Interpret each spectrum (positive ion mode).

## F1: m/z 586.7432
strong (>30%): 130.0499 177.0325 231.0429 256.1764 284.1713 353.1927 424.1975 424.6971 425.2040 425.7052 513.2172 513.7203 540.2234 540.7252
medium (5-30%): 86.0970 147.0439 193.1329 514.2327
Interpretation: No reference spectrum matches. Formula: undetermined. By mass alone: 130.0499 C5H8NO3+, 86.0970 C5H12N+. Eluted at 466 s.

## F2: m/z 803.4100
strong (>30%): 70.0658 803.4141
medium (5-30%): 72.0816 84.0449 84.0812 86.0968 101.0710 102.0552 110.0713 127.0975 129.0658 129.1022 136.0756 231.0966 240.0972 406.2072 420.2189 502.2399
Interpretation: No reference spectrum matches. Formula: undetermined. By mass alone: 136.0756 C8H10NO+, 129.1022 C6H13N2O+, 129.0658 C5H9N2O2+, 110.0713 C5H8N3+, 102.0552 C4H8NO2+, 101.0710 C4H9N2O+, 86.0968 C5H12N+, 84.0812 C5H10N+, 84.0449 C4H6NO+, 70.0658 C4H8N+. Eluted at 460 s.

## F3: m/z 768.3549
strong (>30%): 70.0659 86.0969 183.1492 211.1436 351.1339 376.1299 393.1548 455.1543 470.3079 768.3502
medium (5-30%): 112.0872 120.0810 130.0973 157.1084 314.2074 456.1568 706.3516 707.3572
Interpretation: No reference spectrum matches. Formula: undetermined. By mass alone: 157.1084 C6H13N4O+, 130.0973 C5H12N3O+, 120.0810 C8H10N+, 112.0872 C5H10N3+, 86.0969 C5H12N+, 70.0659 C4H8N+. Eluted at 469 s.

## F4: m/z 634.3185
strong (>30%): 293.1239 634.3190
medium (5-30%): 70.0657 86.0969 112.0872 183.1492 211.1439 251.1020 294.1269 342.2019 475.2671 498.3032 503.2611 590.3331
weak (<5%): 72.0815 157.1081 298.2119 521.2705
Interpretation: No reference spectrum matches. Formula: undetermined. By mass alone: 112.0872 C5H10N3+, 86.0969 C5H12N+, 70.0657 C4H8N+. Eluted at 465 s.

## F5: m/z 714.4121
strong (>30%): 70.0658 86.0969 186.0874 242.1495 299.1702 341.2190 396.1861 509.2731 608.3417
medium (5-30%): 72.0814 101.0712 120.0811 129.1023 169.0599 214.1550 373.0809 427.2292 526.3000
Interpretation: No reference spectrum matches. Formula: undetermined. By mass alone: 129.1023 C6H13N2O+, 120.0811 C8H10N+, 101.0712 C4H9N2O+, 86.0969 C5H12N+, 72.0814 C4H10N+, 70.0658 C4H8N+. Eluted at 462 s.

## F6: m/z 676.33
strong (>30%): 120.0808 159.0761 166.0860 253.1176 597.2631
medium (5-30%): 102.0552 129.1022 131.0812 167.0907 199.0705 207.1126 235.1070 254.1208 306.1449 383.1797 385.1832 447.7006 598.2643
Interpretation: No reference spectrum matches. Formula: undetermined. By mass alone: 129.1022 C6H13N2O+, 120.0808 C8H10N+, 102.0552 C4H8NO2+. Eluted at 460 s.

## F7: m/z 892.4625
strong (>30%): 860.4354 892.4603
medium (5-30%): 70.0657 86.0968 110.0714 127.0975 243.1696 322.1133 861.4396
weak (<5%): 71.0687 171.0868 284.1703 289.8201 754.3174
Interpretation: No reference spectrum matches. Formula: undetermined. By mass alone: 110.0714 C5H8N3+, 86.0968 C5H12N+, 70.0657 C4H8N+. Eluted at 460 s.

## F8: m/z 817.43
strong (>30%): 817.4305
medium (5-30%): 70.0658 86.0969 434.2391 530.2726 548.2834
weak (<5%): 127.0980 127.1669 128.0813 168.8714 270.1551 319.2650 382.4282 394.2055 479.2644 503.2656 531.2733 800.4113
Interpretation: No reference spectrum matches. Formula: undetermined. By mass alone: 127.0980 C5H11N4+, 86.0969 C5H12N+, 70.0658 C4H8N+. Eluted at 467 s.

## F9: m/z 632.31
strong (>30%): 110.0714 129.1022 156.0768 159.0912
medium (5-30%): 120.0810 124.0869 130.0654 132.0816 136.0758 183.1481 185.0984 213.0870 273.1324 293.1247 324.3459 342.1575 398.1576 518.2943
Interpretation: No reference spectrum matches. Formula: undetermined. By mass alone: 156.0768 C6H10N3O2+, 136.0758 C8H10NO+, 132.0816 C9H10N+, 130.0654 C9H8N+, 129.1022 C6H13N2O+, 124.0869 C6H10N3+, 120.0810 C8H10N+, 110.0714 C5H8N3+. Eluted at 459 s.

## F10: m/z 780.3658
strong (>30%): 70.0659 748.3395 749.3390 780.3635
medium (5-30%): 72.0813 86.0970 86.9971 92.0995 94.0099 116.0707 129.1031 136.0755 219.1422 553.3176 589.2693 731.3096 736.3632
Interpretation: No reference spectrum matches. Formula: undetermined. By mass alone: 129.1031 C6H13N2O+, 116.0707 C5H10NO2+, 86.0970 C5H12N+, 72.0813 C4H10N+, 70.0659 C4H8N+. Eluted at 468 s.

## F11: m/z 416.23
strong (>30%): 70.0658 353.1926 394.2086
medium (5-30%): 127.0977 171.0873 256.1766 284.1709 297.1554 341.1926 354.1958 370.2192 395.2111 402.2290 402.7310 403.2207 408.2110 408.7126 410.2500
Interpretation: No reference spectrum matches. Formula: undetermined. By mass alone: 127.0977 C5H11N4+, 70.0658 C4H8N+. Eluted at 462 s.

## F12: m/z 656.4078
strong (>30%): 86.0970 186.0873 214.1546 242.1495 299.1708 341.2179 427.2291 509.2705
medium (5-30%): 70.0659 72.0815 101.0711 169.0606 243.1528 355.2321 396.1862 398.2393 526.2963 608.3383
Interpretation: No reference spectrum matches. Formula: undetermined. By mass alone: 101.0711 C4H9N2O+, 86.0970 C5H12N+, 72.0815 C4H10N+, 70.0659 C4H8N+. Eluted at 458 s.

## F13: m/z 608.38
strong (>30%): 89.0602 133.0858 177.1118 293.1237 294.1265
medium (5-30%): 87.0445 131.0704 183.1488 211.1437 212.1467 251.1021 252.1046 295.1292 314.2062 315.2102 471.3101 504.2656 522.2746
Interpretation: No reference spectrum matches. Formula: undetermined. By mass alone: 131.0704 C6H11O3+, 89.0602 C4H9O2+, 87.0445 C4H7O2+. Eluted at 461 s.

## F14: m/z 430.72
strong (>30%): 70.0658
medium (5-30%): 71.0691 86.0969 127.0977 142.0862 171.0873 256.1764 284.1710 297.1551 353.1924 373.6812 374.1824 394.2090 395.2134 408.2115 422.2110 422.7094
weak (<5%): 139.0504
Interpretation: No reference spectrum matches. Formula: undetermined. By mass alone: 127.0977 C5H11N4+, 86.0969 C5H12N+, 70.0658 C4H8N+. Eluted at 462 s.

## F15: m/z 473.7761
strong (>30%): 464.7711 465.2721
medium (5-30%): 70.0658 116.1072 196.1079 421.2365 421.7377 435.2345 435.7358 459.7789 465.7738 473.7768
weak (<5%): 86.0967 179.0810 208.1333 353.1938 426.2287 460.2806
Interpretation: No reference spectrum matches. Formula: undetermined. By mass alone: 116.1072 C6H14NO+, 70.0658 C4H8N+. Eluted at 468 s.

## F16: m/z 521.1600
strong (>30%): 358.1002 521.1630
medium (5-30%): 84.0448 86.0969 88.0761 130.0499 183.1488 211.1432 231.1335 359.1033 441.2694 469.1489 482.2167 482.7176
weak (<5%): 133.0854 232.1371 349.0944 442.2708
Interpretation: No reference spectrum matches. Formula: undetermined. By mass alone: 130.0499 C5H8NO3+, 88.0761 C4H10NO+, 86.0969 C5H12N+, 84.0448 C4H6NO+. Eluted at 460 s.

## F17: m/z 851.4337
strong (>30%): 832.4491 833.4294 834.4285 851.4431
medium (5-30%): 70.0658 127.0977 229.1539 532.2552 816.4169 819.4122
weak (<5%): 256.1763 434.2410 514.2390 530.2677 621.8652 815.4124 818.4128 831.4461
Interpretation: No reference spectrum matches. Formula: undetermined. By mass alone: 127.0977 C5H11N4+, 70.0658 C4H8N+. Eluted at 463 s.

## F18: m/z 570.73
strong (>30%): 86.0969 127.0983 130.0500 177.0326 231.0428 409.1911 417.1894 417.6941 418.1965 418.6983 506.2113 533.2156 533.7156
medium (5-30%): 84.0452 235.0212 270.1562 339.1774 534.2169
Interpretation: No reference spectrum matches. Formula: undetermined. By mass alone: 130.0500 C5H8NO3+, 127.0983 C5H11N4+, 86.0969 C5H12N+, 84.0452 C4H6NO+. Eluted at 461 s.

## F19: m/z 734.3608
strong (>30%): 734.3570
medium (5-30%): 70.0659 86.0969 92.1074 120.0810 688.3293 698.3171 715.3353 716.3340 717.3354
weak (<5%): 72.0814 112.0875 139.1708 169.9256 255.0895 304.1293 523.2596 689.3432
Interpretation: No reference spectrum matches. Formula: undetermined. By mass alone: 120.0810 C8H10N+, 112.0875 C5H10N3+, 86.0969 C5H12N+, 72.0814 C4H10N+, 70.0659 C4H8N+. Eluted at 469 s.

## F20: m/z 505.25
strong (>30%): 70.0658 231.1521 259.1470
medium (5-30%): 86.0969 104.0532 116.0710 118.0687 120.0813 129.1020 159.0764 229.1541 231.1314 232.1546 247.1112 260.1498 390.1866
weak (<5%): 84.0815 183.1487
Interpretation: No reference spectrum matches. Formula: undetermined. By mass alone: 159.0764 C6H11N2O3+, 120.0813 C8H10N+, 116.0710 C5H10NO2+, 86.0969 C5H12N+, 70.0658 C4H8N+. Eluted at 470 s.

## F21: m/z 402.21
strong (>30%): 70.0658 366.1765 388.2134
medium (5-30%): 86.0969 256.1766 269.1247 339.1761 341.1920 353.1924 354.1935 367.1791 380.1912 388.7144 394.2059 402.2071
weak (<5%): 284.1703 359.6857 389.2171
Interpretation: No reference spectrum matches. Formula: undetermined. By mass alone: 86.0969 C5H12N+, 70.0658 C4H8N+. Eluted at 463 s.

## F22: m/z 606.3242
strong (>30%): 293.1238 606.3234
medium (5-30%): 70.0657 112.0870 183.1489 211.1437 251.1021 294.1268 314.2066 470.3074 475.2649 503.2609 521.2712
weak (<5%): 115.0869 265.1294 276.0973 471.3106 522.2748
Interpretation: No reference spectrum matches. Formula: undetermined. By mass alone: 112.0870 C5H10N3+, 70.0657 C4H8N+. Eluted at 460 s.

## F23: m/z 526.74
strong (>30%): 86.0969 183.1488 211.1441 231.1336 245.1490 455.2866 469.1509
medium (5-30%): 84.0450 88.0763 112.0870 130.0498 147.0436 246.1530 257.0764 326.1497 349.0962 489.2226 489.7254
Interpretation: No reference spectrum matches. Formula: undetermined. By mass alone: 130.0498 C5H8NO3+, 112.0870 C5H10N3+, 88.0763 C4H10NO+, 86.0969 C5H12N+, 84.0450 C4H6NO+. Eluted at 470 s.

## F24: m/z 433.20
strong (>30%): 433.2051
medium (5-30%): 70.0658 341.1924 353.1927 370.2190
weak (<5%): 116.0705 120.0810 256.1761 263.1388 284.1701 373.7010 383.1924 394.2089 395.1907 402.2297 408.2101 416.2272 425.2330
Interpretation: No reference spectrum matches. Formula: undetermined. By mass alone: 120.0810 C8H10N+, 116.0705 C5H10NO2+, 70.0658 C4H8N+. Eluted at 458 s.

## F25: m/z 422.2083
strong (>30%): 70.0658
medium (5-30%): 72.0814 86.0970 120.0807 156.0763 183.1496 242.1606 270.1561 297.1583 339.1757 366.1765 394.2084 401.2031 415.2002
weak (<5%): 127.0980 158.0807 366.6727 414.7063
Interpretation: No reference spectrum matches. Formula: undetermined. By mass alone: 120.0807 C8H10N+, 86.0970 C5H12N+, 72.0814 C4H10N+, 70.0658 C4H8N+. Eluted at 464 s.

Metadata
Species: Theonella swinhoei
MS platform: Q Exactive
Preparation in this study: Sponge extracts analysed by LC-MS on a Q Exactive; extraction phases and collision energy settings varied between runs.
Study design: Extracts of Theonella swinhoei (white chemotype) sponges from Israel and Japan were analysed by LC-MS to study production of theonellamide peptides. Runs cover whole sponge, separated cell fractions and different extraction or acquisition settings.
Sample: material: sponge tissue
Project: Theonella swinhoei (white chemotype)
Repository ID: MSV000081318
